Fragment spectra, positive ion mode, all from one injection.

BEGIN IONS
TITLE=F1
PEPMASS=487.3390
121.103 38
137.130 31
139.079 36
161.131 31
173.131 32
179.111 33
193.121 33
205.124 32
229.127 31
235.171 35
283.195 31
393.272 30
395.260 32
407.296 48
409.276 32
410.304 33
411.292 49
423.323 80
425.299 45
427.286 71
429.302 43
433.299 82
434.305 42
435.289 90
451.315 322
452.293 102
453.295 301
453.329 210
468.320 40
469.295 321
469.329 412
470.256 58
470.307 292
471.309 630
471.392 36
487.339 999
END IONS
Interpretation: Neutral losses: H2O to 469.329, 2 H2O to 451.315, CH2O2 + H2O to 423.323. Ion formula probably C30H47O5+. Estimated probability 0.73. tR 281 s.
Possible structures for C30H46O5 [M+H]+ (probability): Quillaic acid, CC1(C)CCC2(C(=O)O)C(O)CC3(C)C(=CCC4C5(C)CCC(O)C(C)(C=O)C5CCC43C)C2C1 6%; actinidic acid, C=C1CCC2(C(=O)O)CCC3(C)C(=CCC4C5(C)CC(O)C(O)C(C)(CO)C5CCC43C)C2C1C 5%; none of these 89%

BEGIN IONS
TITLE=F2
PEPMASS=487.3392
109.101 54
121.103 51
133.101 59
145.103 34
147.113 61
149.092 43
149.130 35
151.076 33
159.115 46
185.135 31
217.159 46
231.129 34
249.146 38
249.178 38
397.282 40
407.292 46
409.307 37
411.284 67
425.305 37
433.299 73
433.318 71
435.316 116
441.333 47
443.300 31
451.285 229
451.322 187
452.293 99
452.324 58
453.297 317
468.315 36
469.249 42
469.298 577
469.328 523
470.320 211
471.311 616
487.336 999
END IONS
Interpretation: Neutral losses: H2O to 469.328. Ion formula probably C30H47O5+. Estimated probability 0.85. tR 282 s.

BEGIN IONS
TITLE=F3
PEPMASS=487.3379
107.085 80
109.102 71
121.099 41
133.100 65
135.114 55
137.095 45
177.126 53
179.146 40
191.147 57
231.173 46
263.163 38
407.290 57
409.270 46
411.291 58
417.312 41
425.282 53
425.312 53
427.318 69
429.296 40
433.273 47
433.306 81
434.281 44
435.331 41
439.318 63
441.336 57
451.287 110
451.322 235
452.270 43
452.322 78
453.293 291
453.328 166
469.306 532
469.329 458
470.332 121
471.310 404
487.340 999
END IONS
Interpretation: Neutral losses: H2O to 469.329, CH2O2 to 441.336, 3 H2O to 433.306, C2H4O2 to 427.318. Ion formula probably C30H47O5+. Estimated probability 0.52. tR 283 s.

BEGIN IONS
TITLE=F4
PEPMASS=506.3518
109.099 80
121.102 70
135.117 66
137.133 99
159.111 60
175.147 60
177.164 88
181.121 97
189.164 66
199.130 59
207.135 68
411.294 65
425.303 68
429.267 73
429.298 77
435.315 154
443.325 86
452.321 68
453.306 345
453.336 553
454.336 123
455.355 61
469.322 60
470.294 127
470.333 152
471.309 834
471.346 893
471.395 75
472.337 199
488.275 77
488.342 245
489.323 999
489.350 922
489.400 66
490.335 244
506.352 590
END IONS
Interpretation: Neutral losses: NH3 to 489.323, H2O to 488.342, 2 H2O to 470.333. By mass alone: 137.133 C10H17+. No confident formula. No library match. tR 290 s.

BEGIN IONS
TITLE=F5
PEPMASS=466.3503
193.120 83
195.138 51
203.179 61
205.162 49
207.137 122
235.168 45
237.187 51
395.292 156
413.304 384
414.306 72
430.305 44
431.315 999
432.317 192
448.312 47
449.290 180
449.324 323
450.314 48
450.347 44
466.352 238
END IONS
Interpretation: Neutral losses: NH3 to 449.324, H2O + NH3 to 431.315. Ion formula probably C27H48NO5+. Class: Steroids and steroid derivatives. Estimated probability 0.58. tR 291 s.

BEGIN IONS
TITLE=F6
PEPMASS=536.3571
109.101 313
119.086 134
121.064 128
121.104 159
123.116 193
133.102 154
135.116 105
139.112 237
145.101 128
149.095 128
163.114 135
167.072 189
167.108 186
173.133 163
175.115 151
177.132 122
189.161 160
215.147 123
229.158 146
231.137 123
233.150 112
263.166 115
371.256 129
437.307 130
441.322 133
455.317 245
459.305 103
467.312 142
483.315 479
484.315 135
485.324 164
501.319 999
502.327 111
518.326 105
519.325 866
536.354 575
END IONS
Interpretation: Neutral losses: H2O + NH3 to 501.319. Ion formula probably C30H50NO7+. Estimated probability 0.56. tR 292 s.

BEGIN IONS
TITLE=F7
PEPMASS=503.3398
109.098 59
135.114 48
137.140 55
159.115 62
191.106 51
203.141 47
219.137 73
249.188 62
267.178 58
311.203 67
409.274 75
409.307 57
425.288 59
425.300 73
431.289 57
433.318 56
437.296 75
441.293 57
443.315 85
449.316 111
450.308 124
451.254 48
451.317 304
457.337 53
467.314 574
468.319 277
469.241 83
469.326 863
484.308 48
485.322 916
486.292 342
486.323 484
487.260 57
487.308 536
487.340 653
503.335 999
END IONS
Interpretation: Neutral losses: 2 H2O to 467.314. Ion formula probably C30H47O6+. A better scan would help confirm this. tR 294 s.

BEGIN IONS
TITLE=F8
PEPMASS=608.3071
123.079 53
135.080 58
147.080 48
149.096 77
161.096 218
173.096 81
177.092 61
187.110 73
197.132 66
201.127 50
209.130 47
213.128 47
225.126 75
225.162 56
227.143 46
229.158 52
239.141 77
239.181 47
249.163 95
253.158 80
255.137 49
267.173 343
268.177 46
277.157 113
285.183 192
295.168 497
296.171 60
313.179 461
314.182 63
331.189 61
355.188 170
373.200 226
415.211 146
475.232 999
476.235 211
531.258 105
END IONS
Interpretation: Ion formula probably C31H46NO11+. Estimated probability 0.53. tR 295 s.

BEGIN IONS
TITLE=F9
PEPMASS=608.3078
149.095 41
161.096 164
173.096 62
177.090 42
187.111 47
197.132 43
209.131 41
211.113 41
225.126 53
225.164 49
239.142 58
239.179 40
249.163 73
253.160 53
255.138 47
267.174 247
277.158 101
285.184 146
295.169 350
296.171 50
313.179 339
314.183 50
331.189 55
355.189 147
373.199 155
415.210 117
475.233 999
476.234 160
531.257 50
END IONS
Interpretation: Ion formula probably C31H46NO11+. Estimated probability 0.53. tR 297 s.

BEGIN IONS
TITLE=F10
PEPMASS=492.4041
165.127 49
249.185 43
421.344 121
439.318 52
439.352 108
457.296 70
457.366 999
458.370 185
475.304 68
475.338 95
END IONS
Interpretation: Neutral losses: H2O + NH3 to 457.366. Likely formula C30H50O4 ([M+NH4]+, ion C30H54NO4+). Estimated probability 0.85. tR 297 s.
Possible structures for C30H50O4 [M+NH4]+ (probability): eichlerianic acid, C=C(C)C1CCC2(C)C(CCC3C(C4(C)CCC(C(C)(C)O)O4)CCC32C)C1(C)CCC(=O)O 5%; Bryodulcosigenin, CC(CCC(O)C(C)(C)O)C1CCC2(C)C3CC=C4C(CCC(O)C4(C)C)C3(C)C(=O)CC12C 4%; Soyasapogenol A, CC1(C)CC2C3=CCC4C5(C)CCC(O)C(C)(CO)C5CCC4(C)C3(C)CCC2(C)C(O)C1O 4%; none of these 87%

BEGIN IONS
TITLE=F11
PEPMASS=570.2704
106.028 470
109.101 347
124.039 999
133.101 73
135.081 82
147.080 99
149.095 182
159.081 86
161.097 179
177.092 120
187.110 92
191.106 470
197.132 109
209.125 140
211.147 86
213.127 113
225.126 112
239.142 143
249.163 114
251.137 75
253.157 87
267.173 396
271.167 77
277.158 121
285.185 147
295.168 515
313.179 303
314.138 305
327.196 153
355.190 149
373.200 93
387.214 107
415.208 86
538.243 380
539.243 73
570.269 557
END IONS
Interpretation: Neutral losses: CH4O to 538.243. The ion is C31H40NO9+. Class: Prenol lipids. A better scan would help confirm this. Estimated probability 0.91. tR 300 s.

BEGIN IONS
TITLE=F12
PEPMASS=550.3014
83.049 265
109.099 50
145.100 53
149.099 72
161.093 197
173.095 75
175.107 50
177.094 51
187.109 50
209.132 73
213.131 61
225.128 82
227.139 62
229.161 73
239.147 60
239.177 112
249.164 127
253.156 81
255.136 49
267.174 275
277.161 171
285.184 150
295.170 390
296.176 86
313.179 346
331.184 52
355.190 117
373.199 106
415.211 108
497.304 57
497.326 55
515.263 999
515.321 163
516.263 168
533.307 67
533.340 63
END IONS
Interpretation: Neutral losses: H2O + NH3 to 515.263. [M+NH4]+ of C29H40O9; a weak lead is CC=C(C)C(=O)OC1C(C)=CC23OC2(CC(C)C3OC(C)=O)C(=O)C(C)C(OC(C)=O)C2C(C1O)C2(C)C or something close to it. Class: Prenol lipids. Estimated probability 0.51. tR 301 s.
Possible structures for C29H40O9 [M+NH4]+ (probability): CC=C(C)C(=O)OC1C(C)=CC23OC2(CC(C)C3OC(C)=O)C(=O)C(C)C(OC(C)=O)C2C(C1O)C2(C)C 9%; CC=C(C)C(=O)OC1C(O)C(C)=CC23OC2(CC(C)C3OC(C)=O)C(=O)C(C)C(OC(C)=O)C2C1C2(C)C 6%; none of these 85%

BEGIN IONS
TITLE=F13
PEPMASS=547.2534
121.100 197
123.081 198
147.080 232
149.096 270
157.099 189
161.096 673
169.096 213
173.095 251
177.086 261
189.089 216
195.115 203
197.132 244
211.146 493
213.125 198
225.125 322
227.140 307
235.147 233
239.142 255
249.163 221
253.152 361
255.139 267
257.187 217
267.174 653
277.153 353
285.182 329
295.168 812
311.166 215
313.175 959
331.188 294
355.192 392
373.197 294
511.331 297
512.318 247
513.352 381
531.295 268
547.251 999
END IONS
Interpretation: Ion formula probably C29H39O10+. Estimated probability 0.57. tR 303 s.

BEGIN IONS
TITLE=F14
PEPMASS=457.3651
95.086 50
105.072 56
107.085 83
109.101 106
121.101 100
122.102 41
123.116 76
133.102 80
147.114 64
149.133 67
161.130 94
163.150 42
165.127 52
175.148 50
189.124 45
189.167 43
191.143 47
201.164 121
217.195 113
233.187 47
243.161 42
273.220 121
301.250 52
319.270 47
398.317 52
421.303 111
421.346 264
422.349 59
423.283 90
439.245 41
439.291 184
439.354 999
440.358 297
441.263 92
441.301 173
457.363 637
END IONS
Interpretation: Neutral losses: H2O to 439.354, 2 H2O to 421.346. Likely formula C30H48O3 ([M+H]+, ion C30H49O3+). Estimated probability 0.84. tR 303 s.

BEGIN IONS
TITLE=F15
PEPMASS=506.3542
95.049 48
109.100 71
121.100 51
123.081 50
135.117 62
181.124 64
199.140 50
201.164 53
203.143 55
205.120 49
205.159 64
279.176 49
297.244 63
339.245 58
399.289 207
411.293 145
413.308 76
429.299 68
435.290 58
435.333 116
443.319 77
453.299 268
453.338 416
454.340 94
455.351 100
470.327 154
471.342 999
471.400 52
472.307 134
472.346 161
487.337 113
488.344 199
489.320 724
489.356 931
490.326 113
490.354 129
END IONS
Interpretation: Neutral losses: H2O to 488.344. No confident formula. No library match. tR 305 s.

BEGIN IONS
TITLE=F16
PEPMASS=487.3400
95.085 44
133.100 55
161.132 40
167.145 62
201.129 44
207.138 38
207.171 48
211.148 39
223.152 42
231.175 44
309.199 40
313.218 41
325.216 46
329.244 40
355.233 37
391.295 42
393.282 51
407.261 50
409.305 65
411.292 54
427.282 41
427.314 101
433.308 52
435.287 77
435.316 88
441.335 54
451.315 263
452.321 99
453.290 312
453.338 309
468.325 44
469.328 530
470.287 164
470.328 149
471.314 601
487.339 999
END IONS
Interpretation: Neutral losses: H2O to 469.328, 2 H2O to 451.315. Ion formula probably C30H47O5+. Estimated probability 0.85. tR 306 s.
Possible structures for C30H46O5 [M+H]+ (probability): Quillaic acid, CC1(C)CCC2(C(=O)O)C(O)CC3(C)C(=CCC4C5(C)CCC(O)C(C)(C=O)C5CCC43C)C2C1 22%; none of these 78%

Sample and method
Source given for the study: eudicotyledons
MS platform: Maxis II q-TOF
Preparation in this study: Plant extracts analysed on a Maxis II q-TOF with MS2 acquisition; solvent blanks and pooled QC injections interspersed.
Dataset: Various plant parts
Tags: Euphorbia, LC-MS
Accession: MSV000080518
